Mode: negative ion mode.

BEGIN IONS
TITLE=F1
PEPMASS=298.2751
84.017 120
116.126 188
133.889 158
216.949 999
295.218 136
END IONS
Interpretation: Ion formula probably C18H36NO2-. Much of the strong signal is not assigned to this ion. RT = 170 s CE 40.

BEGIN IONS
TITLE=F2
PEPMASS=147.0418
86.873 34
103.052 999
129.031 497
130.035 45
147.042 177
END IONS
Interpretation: C4H7N2O4-; most likely C4H8N2O4 as [M-H]-. No structure assigned. Confidence 0.84. RT = 674 s CE 40.
Peak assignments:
103.052 C3H7N2O2- (CO2 lost)
129.031 C4H5N2O3- (H2O lost)
147.042 C4H7N2O4- precursor
Structure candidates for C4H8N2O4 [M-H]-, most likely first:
2-amino-3-(carboxyamino)propanoic acid, NC(CNC(=O)O)C(=O)O: 10%
3-Hydroxyasparagine, NC(=O)C(O)C(N)C(=O)O: 4%
not listed: 86%

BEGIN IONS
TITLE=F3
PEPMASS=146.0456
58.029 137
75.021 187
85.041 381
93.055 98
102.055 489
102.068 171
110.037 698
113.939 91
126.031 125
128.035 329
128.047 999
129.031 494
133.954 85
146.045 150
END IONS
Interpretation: Ion formula C5H8NO4-; adduct and structure open. A better scan would help confirm this. Much of the strong signal is not assigned to this ion. The spectrum may be mixed. RT = 674 s CE 40.

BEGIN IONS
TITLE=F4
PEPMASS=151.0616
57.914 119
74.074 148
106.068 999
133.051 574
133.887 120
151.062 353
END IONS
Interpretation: Precursor loses H2O to 133.051. RT = 679 s CE 40.

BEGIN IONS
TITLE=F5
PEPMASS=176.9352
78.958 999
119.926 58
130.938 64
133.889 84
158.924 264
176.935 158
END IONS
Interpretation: Reads as inorganic or metal-containing ion. Confidence 0.65. RT = 781 s CE 40.

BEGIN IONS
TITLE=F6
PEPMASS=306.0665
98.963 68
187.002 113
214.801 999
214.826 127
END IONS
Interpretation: Reads as inorganic or metal-containing ion. Confidence 0.65. The spectrum may be mixed. RT = 846 s CE 40.

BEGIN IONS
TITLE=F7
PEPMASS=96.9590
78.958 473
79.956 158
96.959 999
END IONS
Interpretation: Reads as inorganic or metal-containing ion. Confidence 0.65. RT = 851 s CE 40.

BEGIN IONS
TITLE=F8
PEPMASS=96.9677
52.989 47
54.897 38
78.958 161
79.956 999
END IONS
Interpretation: Reads as inorganic or metal-containing ion. Confidence 0.65. The spectrum may be mixed. RT = 874 s CE 40.

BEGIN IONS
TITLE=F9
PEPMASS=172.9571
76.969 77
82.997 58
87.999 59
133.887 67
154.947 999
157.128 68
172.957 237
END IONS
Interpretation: Reads as inorganic or metal-containing ion. Confidence 0.65. RT = 965 s CE 40.

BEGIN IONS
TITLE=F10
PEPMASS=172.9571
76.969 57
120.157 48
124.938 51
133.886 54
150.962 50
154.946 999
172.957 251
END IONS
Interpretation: Reads as inorganic or metal-containing ion. Confidence 0.65. RT = 1118 s CE 40.

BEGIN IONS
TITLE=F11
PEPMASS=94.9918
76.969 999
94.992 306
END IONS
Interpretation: Reads as inorganic or metal-containing ion. Confidence 0.65. The spectrum may be mixed. RT = 1440 s CE 40.

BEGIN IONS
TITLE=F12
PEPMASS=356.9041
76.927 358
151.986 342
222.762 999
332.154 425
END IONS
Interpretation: Reads as inorganic or metal-containing ion. Confidence 0.65. RT = 1456 s CE 40.

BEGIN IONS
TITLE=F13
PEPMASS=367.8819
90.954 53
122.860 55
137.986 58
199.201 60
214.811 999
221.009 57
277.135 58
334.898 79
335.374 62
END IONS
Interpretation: Reads as inorganic or metal-containing ion. Confidence 0.65. RT = 1460 s CE 40.

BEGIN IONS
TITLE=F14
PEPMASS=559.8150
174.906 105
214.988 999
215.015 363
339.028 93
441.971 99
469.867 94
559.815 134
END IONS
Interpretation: Reads as inorganic or metal-containing ion. Confidence 0.65. RT = 1461 s CE 40.

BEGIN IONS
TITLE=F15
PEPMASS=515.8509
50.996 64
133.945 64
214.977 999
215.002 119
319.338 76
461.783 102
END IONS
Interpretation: Reads as inorganic or metal-containing ion. Confidence 0.65. RT = 1473 s CE 40.

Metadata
Mass spectrometer: Thermo Q Exactive Orbitrap
Run type: medium control
Material: DMEM with 10% fetal bovine serum
Treatment: untreated
Sample: chromatography: HILIC; SeQuant ZIC-pHILIC 5um polymer, 150x2.1mm; group: NT
Project: Identifying a tryptophan derivative in hydrogen peroxide-treated cell culture medium
